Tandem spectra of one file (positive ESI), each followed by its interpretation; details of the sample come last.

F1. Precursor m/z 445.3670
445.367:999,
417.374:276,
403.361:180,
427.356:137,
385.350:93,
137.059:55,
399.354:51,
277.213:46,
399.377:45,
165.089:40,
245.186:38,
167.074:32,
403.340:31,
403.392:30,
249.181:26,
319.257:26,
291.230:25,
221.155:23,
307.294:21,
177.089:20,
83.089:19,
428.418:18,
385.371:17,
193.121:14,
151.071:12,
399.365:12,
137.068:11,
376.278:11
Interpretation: Tentative composition C29H49O3+. Elutes at 386 s.

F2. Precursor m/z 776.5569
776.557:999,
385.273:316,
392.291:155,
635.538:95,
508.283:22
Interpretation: A weak lead: PE O-40:7, C45H78NO7P, [M+H]+. Elutes at 430 s.
Peak assignments: m/z 392.291 C20H43NO4P+; m/z 508.283 C27H43NO6P+; m/z 776.557 C45H79NO7P+ precursor

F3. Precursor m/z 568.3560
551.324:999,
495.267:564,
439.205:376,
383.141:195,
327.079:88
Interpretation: C34H51NO4P+; most likely C34H47O4P as [M+NH4]+. No structure assigned. Elutes at 341 s.
Peak assignments: m/z 327.079 C18H16O4P+; m/z 383.141 C22H24O4P+; m/z 439.205 C26H32O4P+; m/z 495.267 C30H40O4P+
Structure candidates for C34H47O4P [M+NH4]+, most likely first: 0.22 bis(2,4-ditert-butylphenyl) phenyl phosphate, CC(C)(C)c1ccc(OP(=O)(Oc2ccccc2)Oc2ccc(C(C)(C)C)cc2C(C)(C)C)c(C(C)(C)C)c1; 0.12 CC(C)(C)c1ccc(OP(=O)(Oc2ccc(C(C)(C)C)cc2)Oc2ccc(C(C)(C)C)cc2C(C)(C)C)cc1 (in silico); 0.66 something else

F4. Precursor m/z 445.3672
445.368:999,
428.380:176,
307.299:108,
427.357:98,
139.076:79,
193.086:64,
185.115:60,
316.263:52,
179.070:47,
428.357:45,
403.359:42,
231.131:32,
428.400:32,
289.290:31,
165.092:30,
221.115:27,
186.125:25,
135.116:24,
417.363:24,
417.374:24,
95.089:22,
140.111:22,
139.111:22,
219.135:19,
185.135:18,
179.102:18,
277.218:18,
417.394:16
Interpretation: Tentative composition C29H49O3+. Elutes at 341 s.
Peak assignments: m/z 135.116 C10H15+; m/z 139.076 C8H11O2+; m/z 139.111 C9H15O+; m/z 165.092 C10H13O2+; m/z 179.070 C10H11O3+; m/z 193.086 C11H13O3+; m/z 289.290 C21H37+; m/z 307.299 C21H39O+; m/z 403.359 C27H47O2+; m/z 417.374 C28H49O2+; m/z 427.357 C29H47O2+; m/z 445.368 C29H49O3+ precursor

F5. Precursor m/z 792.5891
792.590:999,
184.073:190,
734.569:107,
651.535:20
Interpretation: C46H83NO7P+; most likely C46H82NO7P as [M+H]+. No structure assigned. Likely class: Glycerophospholipids. Elutes at 390 s.
Peak assignments: m/z 184.073 C5H15NO4P+; m/z 792.590 C46H83NO7P+ precursor

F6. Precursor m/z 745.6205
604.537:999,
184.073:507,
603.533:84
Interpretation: Ion formula C42H86N2O6P+; adduct and structure open. Elutes at 412 s.

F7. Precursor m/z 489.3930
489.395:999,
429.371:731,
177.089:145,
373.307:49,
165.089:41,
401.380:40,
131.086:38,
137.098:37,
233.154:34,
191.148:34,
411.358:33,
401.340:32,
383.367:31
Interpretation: Neutral losses: C2H4O2 to 429.371. By mass alone: 131.086 C10H11+. Formula: undetermined. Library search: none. Elutes at 343 s.

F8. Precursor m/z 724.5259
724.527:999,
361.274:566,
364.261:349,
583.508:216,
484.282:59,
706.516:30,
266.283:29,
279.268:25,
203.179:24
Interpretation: A weak lead: PE O-36:5, C41H74NO7P, [M+H]+. Elutes at 400 s.
Peak assignments: m/z 203.179 C15H23+; m/z 266.283 C18H36N+; m/z 279.268 C19H35O+; m/z 361.274 C23H37O3+; m/z 484.282 C25H43NO6P+; m/z 583.508 C39H67O3+; m/z 706.516 C41H73NO6P+; m/z 724.527 C41H75NO7P+ precursor

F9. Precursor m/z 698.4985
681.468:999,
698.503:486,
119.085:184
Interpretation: Tentative composition C42H68NO7+. Elutes at 369 s.
Peak assignments: m/z 119.085 C9H11+; m/z 681.468 C42H65O7+; m/z 698.503 C42H68NO7+ precursor
Structure candidates for C42H64O7 [M+NH4]+, most likely first: 0.14 CCCCCCCCCCCCCCCCCC(=O)OCC(O)C1OC(c2ccc(C)c(C)c2)OC2COC(c3ccc(C)c(C)c3)OC21; 0.86 something else

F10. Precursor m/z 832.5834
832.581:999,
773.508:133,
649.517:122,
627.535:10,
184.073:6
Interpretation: C46H84NNaO8P+; most likely C46H84NO8P as [M+Na]+. No structure assigned. Elutes at 408 s.
Peak assignments: m/z 773.508 C43H75NaO8P+; m/z 832.581 C46H84NNaO8P+ precursor

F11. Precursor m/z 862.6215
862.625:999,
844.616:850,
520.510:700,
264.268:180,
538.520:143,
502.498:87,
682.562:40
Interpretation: A weak lead: Hex2Cer 34:1;O2, C46H87NO13, [M+H]+. Elutes at 355 s.
Peak assignments: m/z 264.268 C18H34N+; m/z 502.498 C34H64NO+; m/z 520.510 C34H66NO2+; m/z 538.520 C34H68NO3+; m/z 682.562 C40H76NO7+; m/z 844.616 C46H86NO12+; m/z 862.625 C46H88NO13+ precursor

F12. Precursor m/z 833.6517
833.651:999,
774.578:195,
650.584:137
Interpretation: [M+Na]+ of SM 42:3;O2, C47H91N2O6P. Elutes at 437 s.
Peak assignments: m/z 774.578 C44H82NNaO6P+; m/z 833.651 C47H91N2NaO6P+ precursor

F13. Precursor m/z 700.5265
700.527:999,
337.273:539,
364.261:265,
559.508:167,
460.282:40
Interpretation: A weak lead: PE O-34:3, C39H74NO7P, [M+H]+. Elutes at 402 s.
Peak assignments: m/z 337.273 C21H37O3+; m/z 460.282 C23H43NO6P+; m/z 559.508 C37H67O3+; m/z 700.527 C39H75NO7P+ precursor

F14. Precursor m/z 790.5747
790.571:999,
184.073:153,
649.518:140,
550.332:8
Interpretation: Likely the lipid PC O-38:7 (C46H80NO7P, [M+H]+). Elutes at 382 s.
Peak assignments: m/z 184.073 C5H15NO4P+; m/z 550.332 C30H49NO6P+; m/z 790.571 C46H81NO7P+ precursor

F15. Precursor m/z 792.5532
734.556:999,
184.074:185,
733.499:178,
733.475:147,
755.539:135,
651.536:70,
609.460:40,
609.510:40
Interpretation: Tentative composition C45H79NO8P+. Elutes at 362 s.

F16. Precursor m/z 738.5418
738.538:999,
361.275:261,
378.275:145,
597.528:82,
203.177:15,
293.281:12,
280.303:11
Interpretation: Tentative composition C42H77NO7P+. This spectrum alone may not be enough to confirm it. Elutes at 415 s.
Peak assignments: m/z 361.275 C23H37O3+; m/z 378.275 C19H41NO4P+; m/z 738.538 C42H77NO7P+ precursor

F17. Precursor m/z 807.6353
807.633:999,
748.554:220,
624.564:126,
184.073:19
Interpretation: Ion formula C45H89N2NaO6P+; adduct and structure open. Elutes at 440 s.

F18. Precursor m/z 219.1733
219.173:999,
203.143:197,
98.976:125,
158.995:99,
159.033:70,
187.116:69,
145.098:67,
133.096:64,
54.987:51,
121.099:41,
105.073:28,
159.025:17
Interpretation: Tentative composition C15H23O+. This spectrum alone may not be enough to confirm it. Elutes at 343 s.

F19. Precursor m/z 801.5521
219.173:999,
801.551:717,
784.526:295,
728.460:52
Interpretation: Tentatively Irganox 3114, CC(C)(C)c1cc(Cn2c(=O)n(Cc3cc(C(C)(C)C)c(O)c(C(C)(C)C)c3)c(=O)n(Cc3cc(C(C)(C)C)c(O)c(C(C)(C)C)c3)c2=O)cc(C(C)(C)C)c1O (C48H69N3O6, [M+NH4]+). Elutes at 339 s.
Peak assignments: m/z 219.173 C15H23O+; m/z 728.460 C44H62N3O6+; m/z 784.526 C48H70N3O6+; m/z 801.551 C48H73N4O6+ precursor
Structure candidates for C48H69N3O6 [M+NH4]+, most likely first: 0.66 Irganox 3114, CC(C)(C)c1cc(Cn2c(=O)n(Cc3cc(C(C)(C)C)c(O)c(C(C)(C)C)c3)c(=O)n(Cc3cc(C(C)(C)C)c(O)c(C(C)(C)C)c3)c2=O)cc(C(C)(C)C)c1O; 0.34 something else

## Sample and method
Method: positive mode QTOF lipidomics
Run type: pooled QC
Data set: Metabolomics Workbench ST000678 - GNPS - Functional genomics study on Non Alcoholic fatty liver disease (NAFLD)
